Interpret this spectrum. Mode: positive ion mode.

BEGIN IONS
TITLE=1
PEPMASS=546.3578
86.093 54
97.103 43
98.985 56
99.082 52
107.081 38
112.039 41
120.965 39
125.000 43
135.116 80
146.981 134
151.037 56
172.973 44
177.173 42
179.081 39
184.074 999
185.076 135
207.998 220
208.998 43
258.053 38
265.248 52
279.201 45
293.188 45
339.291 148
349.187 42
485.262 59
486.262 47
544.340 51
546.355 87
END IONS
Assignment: Best ion formula, uncertain: C28H53NO7P+. Class: Glycerophospholipids. Confidence 0.57. Observed at 6.8 min.
Peak formulas, by exact mass: 98.985 H4O4P+; 112.039 C5H6NO2+; 125.000 C2H6O4P+; 135.116 C10H15+; 293.188 C14H30O4P+; 339.291 C21H39O3+; 546.355 precursor

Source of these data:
Organism or sample type: Homo sapiens sputum microbiota with fermented food microbes
Mass spectrometer: maXis
Study design: Co-cultures of cystic fibrosis sputum samples with fermented food samples were grown in the WinCF system. Designs include fermented foods alone, sputum alone, sputum with food, and fermented foods at varying pH.
This injection: material: cystic fibrosis sputum; treatment: co-culture with fermented food FF5
Dataset: CF Sputum vs. Food
